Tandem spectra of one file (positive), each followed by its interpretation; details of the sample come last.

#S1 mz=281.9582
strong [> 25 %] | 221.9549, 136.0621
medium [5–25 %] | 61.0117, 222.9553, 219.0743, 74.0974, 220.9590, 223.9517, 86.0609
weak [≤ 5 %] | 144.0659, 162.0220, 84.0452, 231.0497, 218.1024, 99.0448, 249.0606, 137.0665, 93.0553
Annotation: Small ions: 74.0974 C4H12N+. Observed at 1.5 min.

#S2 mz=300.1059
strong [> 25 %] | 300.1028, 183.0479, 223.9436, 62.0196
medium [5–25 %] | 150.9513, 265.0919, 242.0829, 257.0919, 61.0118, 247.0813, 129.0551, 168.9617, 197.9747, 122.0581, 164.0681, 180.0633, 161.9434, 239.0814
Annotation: No confident match or formula. Observed at 1.6 min.

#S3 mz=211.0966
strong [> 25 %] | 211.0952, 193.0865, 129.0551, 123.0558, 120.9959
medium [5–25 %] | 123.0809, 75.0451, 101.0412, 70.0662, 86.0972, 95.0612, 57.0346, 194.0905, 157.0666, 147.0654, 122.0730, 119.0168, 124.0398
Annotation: Precursor loses H2O to 193.0865, 3 H2O to 157.0666. Small ions: 95.0612 C5H7N2+, 75.0451 C3H7O2+, 70.0662 C4H8N+, 57.0346 C3H5O+. Observed at 1.5 min.

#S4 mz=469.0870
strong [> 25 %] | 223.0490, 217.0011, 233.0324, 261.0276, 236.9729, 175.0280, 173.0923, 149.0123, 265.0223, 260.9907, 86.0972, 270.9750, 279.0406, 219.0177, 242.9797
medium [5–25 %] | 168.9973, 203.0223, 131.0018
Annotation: Small ions: 173.0923 C7H13N2O3+, 86.0972 C5H12N+. Observed at 1.6 min.

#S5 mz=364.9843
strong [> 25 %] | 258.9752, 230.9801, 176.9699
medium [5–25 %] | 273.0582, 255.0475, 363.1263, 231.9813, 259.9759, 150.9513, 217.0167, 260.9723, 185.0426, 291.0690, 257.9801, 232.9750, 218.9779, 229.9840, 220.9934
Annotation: Reads as inorganic or metal-containing ion. (p = 0.80). Observed at 1.6 min.

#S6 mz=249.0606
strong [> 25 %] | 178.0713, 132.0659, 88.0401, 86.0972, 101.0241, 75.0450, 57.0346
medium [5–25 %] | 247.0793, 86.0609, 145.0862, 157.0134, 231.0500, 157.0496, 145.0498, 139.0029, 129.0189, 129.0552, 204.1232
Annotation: Precursor loses H2O to 231.0500. Small ions: 101.0241 C4H5O3+, 88.0401 C3H6NO2+, 86.0609 C4H8NO+, 75.0450 C3H7O2+, 57.0346 C3H5O+. Observed at 1.5 min.

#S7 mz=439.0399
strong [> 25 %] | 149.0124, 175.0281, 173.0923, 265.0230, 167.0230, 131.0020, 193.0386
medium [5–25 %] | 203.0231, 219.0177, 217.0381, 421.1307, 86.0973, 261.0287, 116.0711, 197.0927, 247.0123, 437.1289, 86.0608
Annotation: Small ions: 173.0923 C7H13N2O3+, 116.0711 C5H10NO2+, 86.0973 C5H12N+, 86.0608 C4H8NO+. Ranked ion formulas (unconfirmed): C13H16N2O13P+ (92% of fragment height). Observed at 1.6 min.

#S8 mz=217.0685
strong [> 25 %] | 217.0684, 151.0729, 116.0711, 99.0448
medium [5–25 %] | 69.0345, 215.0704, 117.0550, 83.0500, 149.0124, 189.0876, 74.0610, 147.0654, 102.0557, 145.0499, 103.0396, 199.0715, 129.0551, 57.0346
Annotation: Small ions: 117.0550 C5H9O3+, 103.0396 C4H7O3+, 57.0346 C3H5O+. Observed at 1.5 min.

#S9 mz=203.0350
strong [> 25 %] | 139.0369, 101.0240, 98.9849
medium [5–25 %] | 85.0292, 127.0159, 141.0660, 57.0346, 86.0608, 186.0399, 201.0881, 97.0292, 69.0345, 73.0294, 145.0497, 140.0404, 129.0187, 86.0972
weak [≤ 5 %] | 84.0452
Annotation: Small ions: 141.0660 C6H9N2O2+, 97.0292 C5H5O2+, 86.0608 C4H8NO+. Observed at 1.5 min.

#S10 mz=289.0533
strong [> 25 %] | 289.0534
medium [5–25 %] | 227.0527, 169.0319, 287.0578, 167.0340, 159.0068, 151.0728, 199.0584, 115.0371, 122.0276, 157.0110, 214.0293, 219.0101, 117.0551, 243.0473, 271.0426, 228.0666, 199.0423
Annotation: Precursor loses H2O to 271.0426, C5H8O4 to 157.0110. Small ions: 117.0551 C5H9O3+. Observed at 1.5 min.

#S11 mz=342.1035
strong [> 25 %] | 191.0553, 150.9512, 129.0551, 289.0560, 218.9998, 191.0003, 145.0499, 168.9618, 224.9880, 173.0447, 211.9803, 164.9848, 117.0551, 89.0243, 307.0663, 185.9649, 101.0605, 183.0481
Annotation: Ion C11H20NO11+, likely [M+NH4]+ of C11H16O11; structure open. This ion alone may not settle the call. (p = 0.90). Observed at 1.6 min.
Assigned peaks: 89.0243 = C3H5O3+; 101.0605 = C5H9O2+; 117.0551 = C5H9O3+; 129.0551 = C6H9O3+; 145.0499 = C6H9O4+; 168.9618 = C2HO9+; 173.0447 = C7H9O5+; 191.0553 = C7H11O6+; 218.9998 = C3H7O11+; 224.9880 = C5H5O10+; 289.0560 = C11H13O9+ (loss of 2 H2O + NH3); 307.0663 = C11H15O10+ (loss of H2O + NH3)

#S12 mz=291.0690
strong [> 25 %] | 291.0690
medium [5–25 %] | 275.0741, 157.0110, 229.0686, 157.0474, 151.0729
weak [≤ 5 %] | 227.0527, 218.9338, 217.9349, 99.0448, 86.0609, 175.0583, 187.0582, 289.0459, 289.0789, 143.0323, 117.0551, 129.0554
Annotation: Ion C9H16NaO9+, likely [M+Na]+ of C9H16O9; structure open. (p = 0.97). Observed at 1.5 min.
Structure candidates for C9H16O9 [M+Na]+, most likely first: O=C(O)CC(O)C(=O)OCC(O)C(O)C(O)CO: 0.11; something else: 0.89
Assigned peaks: 99.0448 = C5H7O2+; 117.0551 = C5H9O3+; 129.0554 = C6H9O3+; 143.0323 = C4H8NaO4+; 151.0729 = C7H12NaO2+; 157.0110 = C4H6NaO5+; 157.0474 = C5H10NaO4+; 175.0583 = C5H12NaO5+; 187.0582 = C6H12NaO5+; 227.0527 = C8H12NaO6+ (loss of CH2O2 + H2O); 229.0686 = C8H14NaO6+ (loss of CH2O3); 291.0690 = precursor

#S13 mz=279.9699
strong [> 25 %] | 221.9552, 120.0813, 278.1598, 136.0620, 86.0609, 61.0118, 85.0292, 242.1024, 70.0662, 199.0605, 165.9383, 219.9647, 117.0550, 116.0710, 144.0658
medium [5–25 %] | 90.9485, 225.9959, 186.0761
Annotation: Small ions: 70.0662 C4H8N+. Observed at 1.6 min.

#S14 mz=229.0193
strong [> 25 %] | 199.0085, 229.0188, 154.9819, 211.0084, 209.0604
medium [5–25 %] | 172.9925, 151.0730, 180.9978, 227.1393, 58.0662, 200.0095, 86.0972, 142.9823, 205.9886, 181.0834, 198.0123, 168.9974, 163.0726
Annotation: Precursor loses CH2O to 199.0085. Observed at 1.5 min.

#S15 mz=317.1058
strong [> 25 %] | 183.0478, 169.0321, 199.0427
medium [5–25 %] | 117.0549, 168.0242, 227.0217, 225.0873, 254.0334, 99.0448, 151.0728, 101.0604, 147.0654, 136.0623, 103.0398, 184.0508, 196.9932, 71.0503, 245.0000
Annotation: Small ions: 117.0549 C5H9O3+, 103.0398 C4H7O3+, 101.0604 C5H9O2+, 99.0448 C5H7O2+, 71.0503 C4H7O+. Observed at 1.5 min.

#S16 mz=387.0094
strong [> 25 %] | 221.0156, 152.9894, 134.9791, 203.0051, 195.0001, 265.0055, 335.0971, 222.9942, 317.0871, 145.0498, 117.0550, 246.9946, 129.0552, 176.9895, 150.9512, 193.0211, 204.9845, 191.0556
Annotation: Small ions: 117.0550 C5H9O3+. Observed at 1.6 min.

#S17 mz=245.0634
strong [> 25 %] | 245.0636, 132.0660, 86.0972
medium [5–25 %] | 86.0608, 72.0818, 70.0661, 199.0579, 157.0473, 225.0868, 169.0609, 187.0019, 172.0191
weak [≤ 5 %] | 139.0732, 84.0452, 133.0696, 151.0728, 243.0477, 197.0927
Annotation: Small ions: 169.0609 C7H9N2O3+, 86.0608 C4H8NO+, 84.0452 C4H6NO+. Observed at 1.5 min.

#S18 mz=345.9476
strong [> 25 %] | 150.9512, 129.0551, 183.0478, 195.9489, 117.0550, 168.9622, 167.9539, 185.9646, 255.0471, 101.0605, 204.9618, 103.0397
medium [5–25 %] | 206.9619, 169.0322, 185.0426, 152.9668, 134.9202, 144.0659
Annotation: Small ions: 144.0659 C6H10NO3+, 117.0550 C5H9O3+, 103.0397 C4H7O3+, 101.0605 C5H9O2+. Observed at 1.5 min.

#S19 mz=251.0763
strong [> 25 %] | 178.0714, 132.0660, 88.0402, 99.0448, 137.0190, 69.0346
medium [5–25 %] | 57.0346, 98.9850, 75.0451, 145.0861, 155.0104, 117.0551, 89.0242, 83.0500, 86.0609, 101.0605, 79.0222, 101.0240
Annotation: Best ion formula, uncertain: C9H15O8+. This ion alone may not settle the call. Much of the strong signal is not assigned to this ion. Observed at 1.5 min.

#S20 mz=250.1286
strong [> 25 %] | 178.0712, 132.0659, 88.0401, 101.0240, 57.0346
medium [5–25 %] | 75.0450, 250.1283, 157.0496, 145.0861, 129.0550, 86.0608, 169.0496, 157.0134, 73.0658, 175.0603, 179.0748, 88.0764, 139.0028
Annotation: Ion C10H20NO6+, likely [M+H]+ of C10H19NO6; structure open. Class: Carboxylic acids and derivatives. (p = 0.85). Observed at 1.5 min.
Assigned peaks: 57.0346 = C3H5O+; 73.0658 = C4H9O+; 75.0450 = C3H7O2+; 86.0608 = C4H8NO+; 88.0401 = C3H6NO2+; 88.0764 = C4H10NO+; 101.0240 = C4H5O3+; 129.0550 = C6H9O3+; 132.0659 = C5H10NO3+; 145.0861 = C7H13O3+; 157.0496 = C7H9O4+ (loss of C3H11NO2); 169.0496 = C8H9O4+ (loss of C2H11NO2); 175.0603 = C7H11O5+ (loss of C3H9NO); 178.0712 = C6H12NO5+ (loss of C4H8O); 250.1283 = precursor

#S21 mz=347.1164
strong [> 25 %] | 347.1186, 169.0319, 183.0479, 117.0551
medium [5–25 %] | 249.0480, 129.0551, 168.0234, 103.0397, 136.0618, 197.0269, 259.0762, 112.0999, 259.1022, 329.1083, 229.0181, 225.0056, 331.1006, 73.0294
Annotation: Precursor loses H2O to 329.1083. Ranked ion formulas (unconfirmed): C16H19N4O3S+ (87% of fragment height). Top candidate: [M+H]+ of C16H18N4O3S. Assuming C16H19N4O3S+: main product ions: 329.1083 C16H17N4O2S+, 259.1022 C13H15N4S+, 249.0480 C15H9N2S+, 197.0269 C9H9O3S+, 183.0479 C9H11O2S+, 169.0319 C8H9O2S+, 168.0234 C6H6N3OS+, 129.0551 C6H9O3+, 117.0551 C5H9O3+, 103.0397 C4H7O3+, 73.0294 C3H5O2+. Observed at 1.5 min.

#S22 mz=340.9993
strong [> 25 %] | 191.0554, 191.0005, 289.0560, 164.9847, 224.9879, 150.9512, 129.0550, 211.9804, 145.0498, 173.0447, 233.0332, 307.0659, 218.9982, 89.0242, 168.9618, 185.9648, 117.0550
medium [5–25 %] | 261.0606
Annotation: Small ions: 117.0550 C5H9O3+, 89.0242 C3H5O3+. Observed at 1.6 min.

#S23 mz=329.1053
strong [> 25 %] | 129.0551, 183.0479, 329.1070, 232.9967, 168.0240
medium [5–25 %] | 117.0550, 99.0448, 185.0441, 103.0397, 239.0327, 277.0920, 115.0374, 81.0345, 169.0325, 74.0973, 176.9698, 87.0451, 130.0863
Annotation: Precursor loses C6H10O4 to 183.0479. Small ions: 117.0550 C5H9O3+, 103.0397 C4H7O3+, 99.0448 C5H7O2+, 87.0451 C4H7O2+, 81.0345 C5H5O+, 74.0973 C4H12N+. Observed at 1.5 min.

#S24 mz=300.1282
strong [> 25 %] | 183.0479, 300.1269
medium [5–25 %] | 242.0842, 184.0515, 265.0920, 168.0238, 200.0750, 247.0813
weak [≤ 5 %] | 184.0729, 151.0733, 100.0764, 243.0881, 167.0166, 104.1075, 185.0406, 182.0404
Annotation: Ranked ion formulas (unconfirmed): C14H22NO4S+ (80% of fragment height). Observed at 1.4 min.

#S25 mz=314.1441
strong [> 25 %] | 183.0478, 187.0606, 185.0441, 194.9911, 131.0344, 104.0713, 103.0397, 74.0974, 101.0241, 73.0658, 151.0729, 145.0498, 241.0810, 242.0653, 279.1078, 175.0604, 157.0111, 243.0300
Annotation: Precursor loses H2O + NH3 to 279.1078. Small ions: 104.0713 C4H10NO2+, 103.0397 C4H7O3+, 101.0241 C4H5O3+, 74.0974 C4H12N+, 73.0658 C4H9O+. Observed at 1.5 min.

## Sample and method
Organism or sample type: Fusarium fujikuroi
Mass spectrometer: Q Exactive
Material: culture extract
Medium: high-nitrogen ICI medium (60 mM NH4NO3)
Treatment: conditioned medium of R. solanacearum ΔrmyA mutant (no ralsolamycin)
Title: Fusarium
